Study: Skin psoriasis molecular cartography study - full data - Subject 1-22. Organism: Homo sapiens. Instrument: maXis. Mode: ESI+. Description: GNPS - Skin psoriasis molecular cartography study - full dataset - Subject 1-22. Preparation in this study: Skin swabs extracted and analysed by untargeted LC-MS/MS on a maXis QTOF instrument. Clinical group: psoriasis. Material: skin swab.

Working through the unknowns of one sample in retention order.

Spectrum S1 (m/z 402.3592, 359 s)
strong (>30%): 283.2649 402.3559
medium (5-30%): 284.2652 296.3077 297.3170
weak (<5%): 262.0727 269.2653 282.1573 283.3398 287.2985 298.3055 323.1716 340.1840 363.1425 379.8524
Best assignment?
The ion is C23H48NO4+. This scan alone may not settle the call. (p = 0.92)

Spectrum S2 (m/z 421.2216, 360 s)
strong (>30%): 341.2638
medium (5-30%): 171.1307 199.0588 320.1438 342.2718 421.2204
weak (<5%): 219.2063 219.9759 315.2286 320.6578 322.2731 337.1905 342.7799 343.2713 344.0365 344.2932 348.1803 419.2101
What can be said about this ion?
Neutral losses: SO3 to 341.2638. Tentatively 2-[2-(2-dodecoxyethoxy)ethoxy]ethyl hydrogen sulfate, CCCCCCCCCCCCOCCOCCOCCOS(=O)(=O)O or a related isomer (C18H38O7S, [M+Na]+). (p = 0.54).
Ranked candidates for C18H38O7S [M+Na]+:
2-[2-(2-dodecoxyethoxy)ethoxy]ethyl hydrogen sulfate, CCCCCCCCCCCCOCCOCCOCCOS(=O)(=O)O 0.54
something else 0.46

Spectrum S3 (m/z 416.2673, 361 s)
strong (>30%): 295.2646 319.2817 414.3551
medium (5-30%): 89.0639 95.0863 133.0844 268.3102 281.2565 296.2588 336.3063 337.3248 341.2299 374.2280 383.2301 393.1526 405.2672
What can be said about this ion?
Tentative composition C18H42NO7S+. This scan alone may not settle the call.

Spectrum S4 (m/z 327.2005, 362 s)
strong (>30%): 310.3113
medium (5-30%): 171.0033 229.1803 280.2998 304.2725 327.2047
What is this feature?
Tentative composition C18H31O3S+. This scan alone may not settle the call. Much of the strong signal is not assigned to this ion.

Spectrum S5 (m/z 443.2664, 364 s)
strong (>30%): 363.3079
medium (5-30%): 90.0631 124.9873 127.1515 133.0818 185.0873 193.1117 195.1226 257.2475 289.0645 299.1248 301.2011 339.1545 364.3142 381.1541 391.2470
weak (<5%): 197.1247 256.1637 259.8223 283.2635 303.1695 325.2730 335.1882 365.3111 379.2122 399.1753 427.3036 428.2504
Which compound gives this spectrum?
Neutral losses: SO3 to 363.3079. Tentatively CCCCCCCCCCCCOCCOCCOCCOCCOS(=O)(=O)O or a related isomer (C20H42O8S, [M+H]+). This scan alone may not settle the call. (p = 0.53).
Ranked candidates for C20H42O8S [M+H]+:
CCCCCCCCCCCCOCCOCCOCCOCCOS(=O)(=O)O 0.53
something else 0.47

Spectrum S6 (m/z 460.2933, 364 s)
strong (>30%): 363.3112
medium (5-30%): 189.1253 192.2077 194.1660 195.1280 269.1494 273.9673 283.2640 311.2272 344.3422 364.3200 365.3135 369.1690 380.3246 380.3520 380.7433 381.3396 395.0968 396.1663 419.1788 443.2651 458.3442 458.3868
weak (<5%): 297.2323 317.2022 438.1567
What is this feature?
Neutral losses: NH3 to 443.2651. The ion is C20H46NO8S+. This scan alone may not settle the call.

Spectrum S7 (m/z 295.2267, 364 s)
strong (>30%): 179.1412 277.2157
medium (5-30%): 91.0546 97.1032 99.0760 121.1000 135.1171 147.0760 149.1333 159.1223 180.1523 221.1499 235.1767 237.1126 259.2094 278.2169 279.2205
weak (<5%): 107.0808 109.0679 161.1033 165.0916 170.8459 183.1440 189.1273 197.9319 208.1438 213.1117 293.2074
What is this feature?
Neutral losses: H2O to 277.2157. The ion is C18H31O3+. This scan alone may not settle the call.

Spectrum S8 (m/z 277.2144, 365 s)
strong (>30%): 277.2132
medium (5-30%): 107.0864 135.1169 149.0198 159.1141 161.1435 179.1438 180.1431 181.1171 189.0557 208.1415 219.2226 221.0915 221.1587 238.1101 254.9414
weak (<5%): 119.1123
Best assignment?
By mass alone: 135.1169 C10H15+. Formula: undetermined. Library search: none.

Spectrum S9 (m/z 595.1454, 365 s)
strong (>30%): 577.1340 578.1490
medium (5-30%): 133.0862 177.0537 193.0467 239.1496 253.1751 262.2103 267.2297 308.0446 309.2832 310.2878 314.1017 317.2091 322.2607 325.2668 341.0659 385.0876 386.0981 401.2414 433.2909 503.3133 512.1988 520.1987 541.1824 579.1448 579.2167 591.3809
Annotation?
Neutral losses: H2O to 577.1340. Tentative composition C30H27O13+. This scan alone may not settle the call.

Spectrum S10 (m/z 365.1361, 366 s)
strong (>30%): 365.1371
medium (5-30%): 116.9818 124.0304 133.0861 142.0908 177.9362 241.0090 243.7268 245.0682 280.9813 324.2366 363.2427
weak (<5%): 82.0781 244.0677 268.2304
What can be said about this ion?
Tentative composition C20H22NaO5+. This scan alone may not settle the call.

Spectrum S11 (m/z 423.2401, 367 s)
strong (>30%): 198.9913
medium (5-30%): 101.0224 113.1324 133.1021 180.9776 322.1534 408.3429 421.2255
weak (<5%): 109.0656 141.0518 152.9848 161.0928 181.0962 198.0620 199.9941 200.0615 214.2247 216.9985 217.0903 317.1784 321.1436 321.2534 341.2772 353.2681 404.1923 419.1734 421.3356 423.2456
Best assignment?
Main product ions: 198.9913 C4H7O7S+, 133.1021 C10H13+, 113.1324 C8H17+, 101.0224 C4H5O3+. [M+H]+ of C20H38O7S; best candidate, uncertain: Docusate, CCCCC(CC)COC(=O)CC(C(=O)OCC(CC)CCCC)S(=O)(=O)O. (p = 0.58).
Ranked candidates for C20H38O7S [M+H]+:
Docusate, CCCCC(CC)COC(=O)CC(C(=O)OCC(CC)CCCC)S(=O)(=O)O 0.58
1,4-dioctoxy-1,4-dioxobutane-2-sulfonic acid, CCCCCCCCOC(=O)CC(C(=O)OCCCCCCCC)S(=O)(=O)O 0.07
something else 0.35

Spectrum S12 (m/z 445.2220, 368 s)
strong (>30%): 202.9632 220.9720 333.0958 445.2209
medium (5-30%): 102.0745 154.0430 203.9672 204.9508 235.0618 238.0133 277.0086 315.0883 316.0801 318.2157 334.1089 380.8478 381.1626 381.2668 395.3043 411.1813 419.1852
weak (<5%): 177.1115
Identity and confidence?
Tentatively Docusate, CCCCC(CC)COC(=O)CC(C(=O)OCC(CC)CCCC)S(=O)(=O)O or a related isomer (C20H38O7S, [M+Na]+).

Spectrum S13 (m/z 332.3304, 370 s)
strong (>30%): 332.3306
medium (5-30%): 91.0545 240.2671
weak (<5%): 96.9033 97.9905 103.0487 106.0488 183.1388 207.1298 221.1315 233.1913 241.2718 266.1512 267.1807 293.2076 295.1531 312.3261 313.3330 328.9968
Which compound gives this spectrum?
Tentatively Benzyl-dimethyl-tetradecylammonium, CCCCCCCCCCCCCC[N+](C)(C)Cc1ccccc1 or a related isomer (C23H42N, [M]+).

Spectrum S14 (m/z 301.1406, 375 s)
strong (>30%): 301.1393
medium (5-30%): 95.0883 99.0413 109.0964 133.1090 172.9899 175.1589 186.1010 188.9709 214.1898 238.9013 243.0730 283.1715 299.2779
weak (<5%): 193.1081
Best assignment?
Tentative composition C16H22NaO4+. This scan alone may not settle the call.

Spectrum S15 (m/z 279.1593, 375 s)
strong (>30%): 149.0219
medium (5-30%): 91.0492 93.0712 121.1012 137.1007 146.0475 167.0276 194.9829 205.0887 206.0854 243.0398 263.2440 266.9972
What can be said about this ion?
The ion is C16H23O4+. This scan alone may not settle the call.

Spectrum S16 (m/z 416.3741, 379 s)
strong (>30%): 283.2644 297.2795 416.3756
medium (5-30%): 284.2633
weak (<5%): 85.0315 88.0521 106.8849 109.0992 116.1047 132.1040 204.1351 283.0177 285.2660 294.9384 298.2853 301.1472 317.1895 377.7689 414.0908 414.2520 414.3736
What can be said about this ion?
Tentative composition C24H50NO4+. (p = 0.71)

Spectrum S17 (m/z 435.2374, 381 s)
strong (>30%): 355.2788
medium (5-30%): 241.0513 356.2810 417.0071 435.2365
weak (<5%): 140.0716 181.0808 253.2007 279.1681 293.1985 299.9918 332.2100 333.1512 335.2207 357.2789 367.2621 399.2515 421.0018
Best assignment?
Neutral losses: SO3 to 355.2788. Tentatively 2-[2-(2-tridecoxyethoxy)ethoxy]ethyl hydrogen sulfate, CCCCCCCCCCCCCOCCOCCOCCOS(=O)(=O)O or a related isomer (C19H40O7S, [M+Na]+). Likely class: Organic sulfuric acids and derivatives. Another ion of the same compound would help confirm this. (p = 0.54)

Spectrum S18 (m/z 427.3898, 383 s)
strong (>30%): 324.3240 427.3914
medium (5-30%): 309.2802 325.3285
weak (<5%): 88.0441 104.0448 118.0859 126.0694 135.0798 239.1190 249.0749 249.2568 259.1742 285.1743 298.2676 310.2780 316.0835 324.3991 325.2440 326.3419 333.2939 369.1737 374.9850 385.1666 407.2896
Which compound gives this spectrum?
Tentatively carboxymethyl-dimethyl-[3-(octadecanoylamino)propyl]azanium, CCCCCCCCCCCCCCCCCC(=O)NCCC[N+](C)(C)CC(=O)[O-] or a related isomer (C25H50N2O3, [M+H]+). This scan alone may not settle the call. (p = 0.55).
Ranked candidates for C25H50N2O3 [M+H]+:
carboxymethyl-dimethyl-[3-(octadecanoylamino)propyl]azanium, CCCCCCCCCCCCCCCCCC(=O)NCCC[N+](C)(C)CC(=O)[O-] 0.55
CC(C)CCCCCCCCCCCCCCC(=O)NCCC[N+](C)(C)CC(=O)[O-] 0.04
something else 0.41

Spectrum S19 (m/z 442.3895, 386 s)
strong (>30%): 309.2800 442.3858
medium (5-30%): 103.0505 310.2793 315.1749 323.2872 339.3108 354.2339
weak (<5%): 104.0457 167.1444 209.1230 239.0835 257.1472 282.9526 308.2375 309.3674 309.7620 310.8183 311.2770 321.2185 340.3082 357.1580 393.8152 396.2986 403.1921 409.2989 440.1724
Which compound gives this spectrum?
The ion is C26H52NO4+. This scan alone may not settle the call. (p = 0.91)
